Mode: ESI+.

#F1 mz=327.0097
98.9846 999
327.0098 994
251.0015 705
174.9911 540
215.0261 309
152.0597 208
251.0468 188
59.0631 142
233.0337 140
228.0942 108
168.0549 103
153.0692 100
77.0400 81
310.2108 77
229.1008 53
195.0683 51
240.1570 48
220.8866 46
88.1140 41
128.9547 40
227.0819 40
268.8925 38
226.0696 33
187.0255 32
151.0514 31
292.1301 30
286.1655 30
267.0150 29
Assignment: Tentative composition C9H19Cl3O4P+. A better scan would help confirm this. RT = 6 s

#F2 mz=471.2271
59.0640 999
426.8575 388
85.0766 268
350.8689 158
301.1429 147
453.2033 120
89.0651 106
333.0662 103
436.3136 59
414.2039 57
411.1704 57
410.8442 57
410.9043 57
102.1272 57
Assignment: Fragments with one fitting formula: 102.1272 C6H16N+, 85.0766 C4H9N2+. RT = 35 s

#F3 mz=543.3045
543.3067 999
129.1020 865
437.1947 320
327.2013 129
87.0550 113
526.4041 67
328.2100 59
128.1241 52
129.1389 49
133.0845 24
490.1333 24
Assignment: Fragments with one fitting formula: 129.1389 C7H17N2+, 87.0550 C3H7N2O+. RT = 43 s

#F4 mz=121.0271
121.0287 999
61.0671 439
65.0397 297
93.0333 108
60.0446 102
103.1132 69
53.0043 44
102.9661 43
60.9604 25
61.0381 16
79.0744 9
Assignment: C7H5O2+; most likely C7H4O2 as [M+H]+. No structure assigned. RT = 81 s

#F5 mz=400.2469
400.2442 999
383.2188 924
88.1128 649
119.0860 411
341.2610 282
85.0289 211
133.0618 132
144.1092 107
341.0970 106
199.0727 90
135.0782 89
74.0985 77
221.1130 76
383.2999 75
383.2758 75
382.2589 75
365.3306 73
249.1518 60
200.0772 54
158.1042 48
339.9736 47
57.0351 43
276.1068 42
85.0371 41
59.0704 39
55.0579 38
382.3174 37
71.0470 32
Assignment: Mass differences fit NH3 to 383.2188. Fragments with one fitting formula: 119.0860 C9H11+, 88.1128 C5H14N+, 85.0289 C4H5O2+. RT = 92 s

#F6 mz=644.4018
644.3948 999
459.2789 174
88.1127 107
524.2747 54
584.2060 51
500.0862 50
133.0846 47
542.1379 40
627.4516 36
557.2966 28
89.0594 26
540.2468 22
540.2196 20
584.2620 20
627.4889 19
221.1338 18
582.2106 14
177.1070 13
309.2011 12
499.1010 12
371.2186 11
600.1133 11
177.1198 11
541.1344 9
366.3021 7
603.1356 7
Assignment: Fragments with one fitting formula: 89.0594 C4H9O2+, 88.1127 C5H14N+. Commonly read as 89.0594 (polyethylene glycol unit), though other structures fit. RT = 109 s

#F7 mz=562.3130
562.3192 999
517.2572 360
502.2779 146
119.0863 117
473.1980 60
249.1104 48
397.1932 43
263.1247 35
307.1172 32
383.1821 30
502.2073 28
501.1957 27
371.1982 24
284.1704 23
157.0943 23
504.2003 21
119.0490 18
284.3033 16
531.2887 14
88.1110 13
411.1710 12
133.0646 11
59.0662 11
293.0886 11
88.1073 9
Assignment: Mass differences fit C2H7N to 517.2572. Fragments with one fitting formula: 119.0863 C9H11+. RT = 118 s

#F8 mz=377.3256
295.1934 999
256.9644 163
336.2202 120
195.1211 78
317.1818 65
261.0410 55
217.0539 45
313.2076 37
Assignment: Tentative composition C21H45O5+. A better scan would help confirm this. RT = 137 s

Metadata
Species: Mus musculus
Study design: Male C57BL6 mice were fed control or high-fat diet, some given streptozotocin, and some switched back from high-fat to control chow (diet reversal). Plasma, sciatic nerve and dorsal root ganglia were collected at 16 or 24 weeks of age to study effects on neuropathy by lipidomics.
Material: sciatic nerve
Treatment: high-fat diet plus streptozotocin
Strain: C57BL/6
Time: 24 weeks of age
Dataset: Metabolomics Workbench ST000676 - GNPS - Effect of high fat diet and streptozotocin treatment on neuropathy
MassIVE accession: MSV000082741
